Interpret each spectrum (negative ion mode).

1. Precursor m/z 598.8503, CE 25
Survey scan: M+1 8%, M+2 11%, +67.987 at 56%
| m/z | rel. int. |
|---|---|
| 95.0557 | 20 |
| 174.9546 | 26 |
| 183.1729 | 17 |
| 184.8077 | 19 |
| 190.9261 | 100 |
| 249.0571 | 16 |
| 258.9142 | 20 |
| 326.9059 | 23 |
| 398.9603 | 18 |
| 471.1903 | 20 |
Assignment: Likely inorganic or metal-containing ion. Estimated probability 0.80. Observed at 843 s.

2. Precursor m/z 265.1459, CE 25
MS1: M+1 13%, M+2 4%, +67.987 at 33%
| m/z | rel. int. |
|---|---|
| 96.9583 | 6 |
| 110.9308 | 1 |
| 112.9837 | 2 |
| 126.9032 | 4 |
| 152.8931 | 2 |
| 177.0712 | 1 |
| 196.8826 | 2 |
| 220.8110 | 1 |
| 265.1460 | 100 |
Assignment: Likely inorganic or metal-containing ion. Estimated probability 0.80. Observed at 841 s.

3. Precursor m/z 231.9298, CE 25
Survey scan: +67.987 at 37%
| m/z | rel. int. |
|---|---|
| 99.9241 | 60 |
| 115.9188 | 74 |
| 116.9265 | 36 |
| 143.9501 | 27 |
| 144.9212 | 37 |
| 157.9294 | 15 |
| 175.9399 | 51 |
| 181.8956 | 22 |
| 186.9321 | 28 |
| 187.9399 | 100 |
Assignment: Likely inorganic or metal-containing ion. Estimated probability 0.80. Observed at 841 s.

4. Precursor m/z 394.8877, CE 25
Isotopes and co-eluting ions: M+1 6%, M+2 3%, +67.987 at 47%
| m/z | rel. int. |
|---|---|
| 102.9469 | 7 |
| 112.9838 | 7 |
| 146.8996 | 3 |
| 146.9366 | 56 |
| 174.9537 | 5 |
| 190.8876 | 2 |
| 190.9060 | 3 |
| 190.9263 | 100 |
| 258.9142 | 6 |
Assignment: Likely inorganic or metal-containing ion. Estimated probability 0.80. Observed at 841 s.

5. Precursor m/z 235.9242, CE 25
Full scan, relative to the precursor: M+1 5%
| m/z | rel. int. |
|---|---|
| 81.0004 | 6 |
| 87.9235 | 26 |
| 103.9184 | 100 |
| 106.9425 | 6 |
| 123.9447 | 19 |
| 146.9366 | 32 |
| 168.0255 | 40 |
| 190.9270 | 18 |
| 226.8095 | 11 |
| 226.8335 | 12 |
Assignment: Likely inorganic or metal-containing ion. Estimated probability 0.80. Observed at 842 s.

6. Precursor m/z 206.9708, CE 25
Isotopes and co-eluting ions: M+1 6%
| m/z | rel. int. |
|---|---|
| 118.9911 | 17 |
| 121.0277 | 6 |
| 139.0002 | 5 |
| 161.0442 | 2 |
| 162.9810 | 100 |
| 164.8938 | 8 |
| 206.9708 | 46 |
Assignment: Likely inorganic or metal-containing ion. A better scan would help confirm this. Estimated probability 0.78. Observed at 840 s.

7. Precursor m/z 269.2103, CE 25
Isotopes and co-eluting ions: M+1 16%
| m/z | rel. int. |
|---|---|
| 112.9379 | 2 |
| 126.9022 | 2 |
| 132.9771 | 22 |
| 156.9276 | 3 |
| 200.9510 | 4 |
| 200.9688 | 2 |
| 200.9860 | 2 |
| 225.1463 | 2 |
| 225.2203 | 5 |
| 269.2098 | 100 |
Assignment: The ion is C16H29O3-. A better scan would help confirm this. Observed at 840 s.

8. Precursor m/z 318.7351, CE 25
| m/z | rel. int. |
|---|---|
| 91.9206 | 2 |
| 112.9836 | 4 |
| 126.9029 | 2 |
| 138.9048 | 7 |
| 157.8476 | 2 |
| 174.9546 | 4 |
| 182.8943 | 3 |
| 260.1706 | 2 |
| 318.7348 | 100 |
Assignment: Likely inorganic or metal-containing ion. Estimated probability 0.80. Observed at 842 s.

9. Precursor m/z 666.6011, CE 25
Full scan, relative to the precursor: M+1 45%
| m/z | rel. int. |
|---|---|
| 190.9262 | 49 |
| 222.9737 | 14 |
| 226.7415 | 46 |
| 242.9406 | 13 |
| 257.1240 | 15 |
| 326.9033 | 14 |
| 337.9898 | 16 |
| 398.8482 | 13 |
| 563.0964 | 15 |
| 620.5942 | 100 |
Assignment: Tentative composition C41H80NO5-. Some main peaks are unassigned, so the spectrum may be mixed. Observed at 843 s.

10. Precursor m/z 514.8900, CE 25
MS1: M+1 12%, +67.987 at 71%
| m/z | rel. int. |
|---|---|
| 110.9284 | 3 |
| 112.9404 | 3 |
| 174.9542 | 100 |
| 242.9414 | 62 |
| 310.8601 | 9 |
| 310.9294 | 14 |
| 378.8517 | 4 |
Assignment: Likely inorganic or metal-containing ion. Estimated probability 0.80. Observed at 842 s.

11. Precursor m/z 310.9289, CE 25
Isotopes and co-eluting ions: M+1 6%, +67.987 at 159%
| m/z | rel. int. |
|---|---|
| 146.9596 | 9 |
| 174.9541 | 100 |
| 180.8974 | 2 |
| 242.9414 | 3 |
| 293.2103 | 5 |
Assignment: Likely inorganic or metal-containing ion. Estimated probability 0.80. Observed at 841 s.

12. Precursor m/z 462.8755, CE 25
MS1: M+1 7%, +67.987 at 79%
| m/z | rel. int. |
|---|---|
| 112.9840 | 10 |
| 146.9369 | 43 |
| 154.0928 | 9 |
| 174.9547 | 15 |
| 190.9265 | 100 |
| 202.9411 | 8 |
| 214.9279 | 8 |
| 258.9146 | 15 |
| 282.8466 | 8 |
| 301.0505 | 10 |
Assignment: Likely inorganic or metal-containing ion. Estimated probability 0.80. Observed at 841 s.

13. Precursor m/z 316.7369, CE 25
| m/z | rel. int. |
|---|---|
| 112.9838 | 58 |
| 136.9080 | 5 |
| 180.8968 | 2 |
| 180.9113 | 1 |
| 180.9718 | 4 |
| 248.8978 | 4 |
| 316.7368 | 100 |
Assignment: Likely inorganic or metal-containing ion. Estimated probability 0.80. The spectrum may be mixed. Observed at 841 s.

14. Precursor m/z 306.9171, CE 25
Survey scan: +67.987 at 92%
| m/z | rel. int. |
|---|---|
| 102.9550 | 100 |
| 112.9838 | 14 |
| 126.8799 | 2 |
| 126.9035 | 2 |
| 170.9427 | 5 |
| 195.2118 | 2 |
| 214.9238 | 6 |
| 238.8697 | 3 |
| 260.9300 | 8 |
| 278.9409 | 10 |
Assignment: Likely inorganic or metal-containing ion. Estimated probability 0.80. Observed at 842 s.

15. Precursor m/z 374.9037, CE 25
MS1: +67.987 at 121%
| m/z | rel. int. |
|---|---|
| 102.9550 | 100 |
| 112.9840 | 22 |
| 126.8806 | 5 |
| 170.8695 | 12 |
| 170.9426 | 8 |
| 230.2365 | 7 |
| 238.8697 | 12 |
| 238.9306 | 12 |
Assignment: Probably not a sample metabolite as such: salt cluster ion, C5H5O10ClNa5-. A better scan would help confirm this. Estimated probability 0.95. Observed at 840 s.

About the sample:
Species: Mus musculus
Acquired on: Thermo Q Exactive Plus Orbitrap
Preparation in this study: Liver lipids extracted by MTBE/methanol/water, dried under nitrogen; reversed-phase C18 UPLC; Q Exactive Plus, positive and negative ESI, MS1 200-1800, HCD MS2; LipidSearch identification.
Method: negative mode, reversed phase C18
Treatment: high-fat diet
Material: liver
Genotype: wild type
Time: 16 weeks
Project: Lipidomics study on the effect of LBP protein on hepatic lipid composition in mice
